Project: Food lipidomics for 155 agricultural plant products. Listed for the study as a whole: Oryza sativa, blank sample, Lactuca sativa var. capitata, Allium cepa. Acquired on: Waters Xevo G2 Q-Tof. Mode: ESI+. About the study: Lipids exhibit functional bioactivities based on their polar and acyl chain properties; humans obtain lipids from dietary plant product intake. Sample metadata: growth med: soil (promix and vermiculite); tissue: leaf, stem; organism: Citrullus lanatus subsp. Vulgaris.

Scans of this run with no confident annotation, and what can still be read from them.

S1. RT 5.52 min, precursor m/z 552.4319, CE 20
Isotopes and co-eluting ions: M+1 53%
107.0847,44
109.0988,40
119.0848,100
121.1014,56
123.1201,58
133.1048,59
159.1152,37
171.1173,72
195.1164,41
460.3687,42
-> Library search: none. No confident formula.

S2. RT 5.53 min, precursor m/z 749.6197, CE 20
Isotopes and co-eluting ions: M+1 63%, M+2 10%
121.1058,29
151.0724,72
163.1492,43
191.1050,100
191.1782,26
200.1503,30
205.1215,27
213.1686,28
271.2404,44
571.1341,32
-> Best ion formula, uncertain: C53H81O2+. A better scan would help confirm this. Much of the strong signal is not assigned to this ion.

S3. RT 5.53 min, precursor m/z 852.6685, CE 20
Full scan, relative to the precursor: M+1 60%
159.1173,25 (C12H15+)
303.2331,27 (C20H31O2+)
369.2364,66
387.2540,100 (C24H35O4+)
388.2648,32 (C27H34NO+)
395.3675,82 (C29H47+)
396.3740,24
405.2595,88
406.2632,32
423.2750,37 (C24H39O6+)
-> Ion formula C53H90NO7+; adduct and structure open. A better scan would help confirm this.

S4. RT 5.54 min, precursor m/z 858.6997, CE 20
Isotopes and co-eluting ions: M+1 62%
262.2554,16 (C18H32N+)
280.2654,29 (C18H34NO+)
398.3900,7
660.6174,13 (C39H82NO6+ (C10H14O4 lost))
678.6231,58 (C46H80NO2+ (C3H16O8 lost))
678.6539,47 (C47H84NO+ (C2H12O9 lost))
679.6321,38 (C47H83O2+ (C2H13NO8 lost))
696.6478,100 (C43H86NO5+ (C6H10O5 lost))
697.6583,47
698.6750,7 (C47H88NO2+ (C2H8O8 lost))
-> Ion C49H96NO10+, likely [M+H]+ of C49H95NO10; structure open.

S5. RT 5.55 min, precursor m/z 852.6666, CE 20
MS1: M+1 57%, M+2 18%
123.1049,37
303.2335,40 (C20H31O2+)
369.2405,97 (C24H33O3+)
370.2453,38
387.2560,85
395.3633,100 (C29H47+)
405.2505,88
405.2727,53
406.2638,38
423.2783,48
-> Best ion formula, uncertain: C53H90NO7+. A better scan would help confirm this.

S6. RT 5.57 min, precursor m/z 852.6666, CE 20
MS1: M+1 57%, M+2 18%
159.1178,27 (C12H15+)
175.1513,30
303.2129,30 (C23H27+)
369.2445,100 (C24H33O3+)
387.2456,41
387.2708,41
395.3672,35 (C29H47+)
405.2634,49 (C24H37O5+)
406.2628,39 (C23H36NO5+)
423.2865,35 (C28H39O3+)
-> Ion formula C53H90NO7+; adduct and structure open. A better scan would help confirm this.

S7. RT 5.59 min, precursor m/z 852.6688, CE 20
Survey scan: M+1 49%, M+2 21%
149.0943,46 (C10H13O+)
159.1206,31
173.1370,34
223.1688,32 (C14H23O2+)
341.2353,32
341.2559,36
369.2411,52 (C24H33O3+)
387.2605,35
395.3723,100
405.2579,33 (C31H33+)
-> Ion formula C53H90NO7+; adduct and structure open. A better scan would help confirm this.

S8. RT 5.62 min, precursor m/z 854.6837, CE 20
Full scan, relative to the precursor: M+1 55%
147.1209,54
316.2336,59
369.2388,68 (C24H33O3+)
387.2567,49
389.2599,56
395.3646,55 (C29H47+)
397.3806,100 (C29H49+)
405.2618,95
407.2632,87
407.2850,58
-> Best ion formula, uncertain: C53H92NO7+. A better scan would help confirm this.

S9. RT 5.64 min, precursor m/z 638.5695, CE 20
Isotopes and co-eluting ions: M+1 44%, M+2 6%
264.2710,17 (C18H34N+)
300.2889,17 (C18H38NO2+)
337.2624,20
337.2762,38
341.2969,29
341.3129,21
603.5334,100 (C39H71O4+ (H2O + NH3 lost))
603.5588,20
622.6100,87
623.6110,18
-> Best ion formula, uncertain: C39H76NO5+. Class: Glycerolipids.

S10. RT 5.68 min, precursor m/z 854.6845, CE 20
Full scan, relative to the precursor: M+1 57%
303.2311,16 (C20H31O2+)
369.2398,24 (C24H33O3+)
387.2508,64 (C24H35O4+)
389.2668,17 (C24H37O4+)
395.3655,26 (C29H47+)
397.3808,100 (C29H49+)
398.3853,22
405.2632,57 (C24H37O5+)
407.2771,17
423.2753,23 (C24H39O6+)
-> Ion C53H92NO7+, likely [M+NH4]+ of C53H88O7; structure open. Class: Steroids and steroid derivatives.
Structure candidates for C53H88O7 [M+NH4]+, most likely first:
  CCC=CCC=CCC=CCCCCCCCC(=O)OCC1OC(OC2CCC3(C)C(=CCC4C3CCC3(C)C(C(C)CCC(CC)C(C)C)CCC43)C2)C(O)C(O)C1O (0.14)
  CCC=CCC=CCC=CCCCCCCCC(=O)C1(O)C(OC2CCC3(C)C(=CCC4C3CCC3(C)C(C(C)CCC(CC)C(C)C)CCC43)C2)OC(CO)C(O)C1O (in silico) (0.04)
  something else (0.82)

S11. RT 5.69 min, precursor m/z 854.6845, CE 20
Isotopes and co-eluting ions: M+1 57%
303.2325,21 (C20H31O2+)
369.2443,53 (C24H33O3+)
371.2575,21 (C24H35O3+)
387.2551,62 (C24H35O4+)
389.2673,25 (C24H37O4+)
395.3689,24 (C29H47+)
397.3810,100 (C29H49+)
397.3972,31
398.3828,36
405.2618,44
-> Ion C53H92NO7+, likely [M+NH4]+ of C53H88O7; structure open. Class: Steroids and steroid derivatives.
Structure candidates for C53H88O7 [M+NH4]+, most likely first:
  CCC=CCC=CCC=CCCCCCCCC(=O)OCC1OC(OC2CCC3(C)C(=CCC4C3CCC3(C)C(C(C)CCC(CC)C(C)C)CCC43)C2)C(O)C(O)C1O (0.17)
  something else (0.83)

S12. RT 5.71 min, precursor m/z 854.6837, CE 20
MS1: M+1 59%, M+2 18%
149.1307,16 (C11H17+)
161.1323,16 (C12H17+)
184.0779,16
197.1333,22 (C15H17+)
369.2480,47
387.2568,40
397.3778,100
398.3860,43
405.2620,43
423.2710,21
-> Best ion formula, uncertain: C53H92NO7+. Class: Steroids and steroid derivatives.

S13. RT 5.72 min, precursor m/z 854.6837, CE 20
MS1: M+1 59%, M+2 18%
125.0630,19
173.1330,18 (C13H17+)
369.2410,56 (C24H33O3+)
371.2540,22 (C24H35O3+)
387.2491,38 (C24H35O4+)
397.3631,42 (C25H49O3+)
397.3855,100 (C29H49+)
398.3862,41
405.2643,37 (C24H37O5+)
423.2660,27 (C31H35O+)
-> [M+NH4]+ of C53H88O7; a weak lead is CCC=CCC=CCC=CCCCCCCCC(=O)OCC1OC(OC2CCC3(C)C(=CCC4C3CCC3(C)C(C(C)CCC(CC)C(C)C)CCC43)C2)C(O)C(O)C1O or something close to it.

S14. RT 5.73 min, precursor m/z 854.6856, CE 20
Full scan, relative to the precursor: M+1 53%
303.2266,31
369.2405,50 (C24H33O3+)
371.2492,31
387.2545,67 (C24H35O4+)
397.3694,81 (C25H49O3+)
397.3897,94
398.3846,48
405.2511,47
405.2676,100
407.2812,34 (C24H39O5+)
-> Best ion formula, uncertain: C53H92NO7+.

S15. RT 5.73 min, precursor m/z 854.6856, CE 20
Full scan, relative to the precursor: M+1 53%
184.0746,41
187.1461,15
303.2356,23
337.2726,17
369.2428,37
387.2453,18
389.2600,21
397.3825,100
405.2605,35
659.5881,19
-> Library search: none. No confident formula.

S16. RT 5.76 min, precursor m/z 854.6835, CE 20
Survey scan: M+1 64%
173.1334,10 (C13H17+)
184.0720,23
263.2378,15 (C18H31O+)
337.2586,49 (C17H37O6+)
337.2722,44 (C21H37O3+)
388.2556,12
397.3672,100 (C25H49O3+)
398.3823,17 (C28H48N+)
659.6013,52 (C43H79O4+ (C10H13NO3 lost))
660.5994,24 (C42H78NO4+ (C11H14O3 lost))
-> Ion formula C53H92NO7+; adduct and structure open. Class: Steroids and steroid derivatives. A better scan would help confirm this.

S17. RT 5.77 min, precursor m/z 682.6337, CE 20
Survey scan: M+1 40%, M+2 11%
135.1133,20
245.2063,16
262.2568,72
280.2608,100 (C18H34NO+)
298.2796,30
664.6096,45
664.6302,92 (C42H82NO4+ (H2O lost))
665.6017,24 (C42H81O5+ (NH3 lost))
665.6351,55
682.6437,48
-> Ion C42H84NO5+, likely [M+H]+ of C42H83NO5; structure open.

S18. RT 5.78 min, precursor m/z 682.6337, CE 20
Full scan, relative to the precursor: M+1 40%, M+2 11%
262.2390,34 (C14H32NO3+)
262.2576,22
280.2641,39 (C18H34NO+)
298.2728,15 (C18H36NO2+)
646.6011,8
647.6303,15
664.6202,100 (C42H82NO4+ (H2O lost))
665.6342,30
666.6313,31
682.6271,44 (C42H84NO5+ precursor)
-> Best ion formula, uncertain: C42H84NO5+. Class: Sphingolipids.

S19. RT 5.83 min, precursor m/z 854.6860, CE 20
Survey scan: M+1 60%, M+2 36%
291.2318,25 (C19H31O2+)
371.2508,44
371.2705,31 (C28H35+)
389.2692,100 (C24H37O4+)
391.2885,24
395.3708,63 (C29H47+)
407.2545,21 (C27H35O3+)
407.2886,55
408.2948,19
425.2870,24
-> Ion formula C53H92NO7+; adduct and structure open. Class: Steroids and steroid derivatives. A better scan would help confirm this.

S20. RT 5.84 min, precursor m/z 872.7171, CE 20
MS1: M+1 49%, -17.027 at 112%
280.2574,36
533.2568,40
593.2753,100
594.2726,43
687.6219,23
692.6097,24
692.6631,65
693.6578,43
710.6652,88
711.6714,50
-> Ion formula C50H98NO10+; adduct and structure open. A better scan would help confirm this.

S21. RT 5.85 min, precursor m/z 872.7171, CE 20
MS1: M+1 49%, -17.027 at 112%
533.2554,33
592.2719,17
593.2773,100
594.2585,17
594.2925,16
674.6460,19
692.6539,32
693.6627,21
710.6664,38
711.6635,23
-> Best ion formula, uncertain: C50H98NO10+.

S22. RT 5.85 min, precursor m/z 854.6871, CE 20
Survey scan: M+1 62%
184.0701,26
215.1710,26
291.2174,41 (C15H31O5+)
371.2570,97 (C24H35O3+)
389.2731,100
395.3671,87 (C29H47+)
396.3810,23 (C25H50NO2+)
407.2836,72
425.2924,29
426.3047,26 (C27H40NO3+)
-> Best ion formula, uncertain: C53H92NO7+. A better scan would help confirm this.

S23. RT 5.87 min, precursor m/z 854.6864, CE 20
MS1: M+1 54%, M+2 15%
184.0712,26
343.2545,16
353.2133,47 (C23H29O3+)
353.2581,16
371.2539,100 (C24H35O3+)
389.2656,42 (C24H37O4+)
389.2832,25 (C28H37O+)
395.3585,27
407.2722,42 (C31H35+)
407.2894,25
-> Best ion formula, uncertain: C53H92NO7+. Class: Steroids and steroid derivatives. A better scan would help confirm this.

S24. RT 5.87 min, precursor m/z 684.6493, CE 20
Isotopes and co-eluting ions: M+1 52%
264.2539,15
264.2669,29 (C18H34N+)
282.2775,80 (C18H36NO+)
283.2856,19
300.3028,18
648.6166,12
649.6356,15
666.6392,100 (C42H84NO4+ (H2O lost))
667.6443,48
684.6477,33 (C42H86NO5+ precursor)
-> Ion C42H86NO5+, likely [M+H]+ of C42H85NO5; structure open. Class: Sphingolipids.

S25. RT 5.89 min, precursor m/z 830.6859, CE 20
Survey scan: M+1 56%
127.0404,36 (C6H7O3+)
145.0507,18 (C6H9O4+)
239.2361,33 (C16H31O+)
257.2291,10 (C19H29+)
339.3061,11 (C25H39+)
383.2801,38 (C22H39O5+)
395.3633,33 (C29H47+)
401.2881,100
402.2739,10
402.2949,18
-> [M+NH4]+ of C51H88O7; a weak lead is 16:0-Glc-Stigmasterol, CCCCCCCCCCCCCCCC(=O)OCC1OC(OC2CCC3(C)C(=CCC4C3CCC3(C)C(C(C)C=CC(CC)C(C)C)CCC43)C2)C(O)C(O)C1O or something close to it. Class: Steroids and steroid derivatives. A better scan would help confirm this.
Structure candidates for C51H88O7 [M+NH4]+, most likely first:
  16:0-Glc-Stigmasterol, CCCCCCCCCCCCCCCC(=O)OCC1OC(OC2CCC3(C)C(=CCC4C3CCC3(C)C(C(C)C=CC(CC)C(C)C)CCC43)C2)C(O)C(O)C1O (0.54)
  CCCCCCCCCCCCCCCCC(=O)OCC1OC(OC2CCC3(C)C(=CCC4C3CCC3(C)C(C(C)C=CC(C)C(C)C)CCC43)C2)C(O)C(O)C1O (0.03)
  something else (0.43)

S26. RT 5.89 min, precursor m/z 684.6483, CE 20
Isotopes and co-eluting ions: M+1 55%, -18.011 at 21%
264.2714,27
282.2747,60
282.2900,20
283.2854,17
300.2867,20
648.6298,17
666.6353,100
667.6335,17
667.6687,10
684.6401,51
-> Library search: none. No confident formula. Losses from the precursor: H2O to 666.6353, 2 H2O to 648.6298.

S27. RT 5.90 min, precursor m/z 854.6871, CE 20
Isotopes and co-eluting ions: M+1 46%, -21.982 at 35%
245.2221,45
262.2495,48
280.2648,22 (C18H34NO+)
389.2546,24 (C20H37O7+)
389.2709,24 (C24H37O4+)
407.2751,100
425.2750,28
656.6240,28 (C40H82NO5+ (C13H10O2 lost))
674.6294,23
694.6683,53
-> Best ion formula, uncertain: C53H92NO7+. Class: Steroids and steroid derivatives. A better scan would help confirm this.

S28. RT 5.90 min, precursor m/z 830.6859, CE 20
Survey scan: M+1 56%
127.0396,42 (C6H7O3+)
145.0475,14
239.2376,35 (C16H31O+)
257.2145,16
383.2553,15 (C25H35O3+)
383.2768,34
395.3664,41 (C29H47+)
401.2782,100
401.2927,96
402.2845,35
-> Ion formula C51H92NO7+; adduct and structure open. Class: Steroids and steroid derivatives. A better scan would help confirm this.

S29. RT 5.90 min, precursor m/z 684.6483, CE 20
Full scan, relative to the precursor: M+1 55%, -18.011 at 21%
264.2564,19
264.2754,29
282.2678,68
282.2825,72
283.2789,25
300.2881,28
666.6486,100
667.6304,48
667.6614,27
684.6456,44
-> Ion formula C42H86NO5+; adduct and structure open. Much of the strong signal is not assigned to this ion.

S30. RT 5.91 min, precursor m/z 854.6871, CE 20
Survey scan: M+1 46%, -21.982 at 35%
262.2530,46 (C18H32N+)
371.2579,60 (C24H35O3+)
389.2657,100 (C24H37O4+)
390.2763,58
397.3928,45
407.2648,62
407.2888,42
674.6346,48 (C40H84NO6+ (C13H8O lost))
836.7239,48
837.7077,46
-> Best ion formula, uncertain: C53H92NO7+. Class: Steroids and steroid derivatives. A better scan would help confirm this.
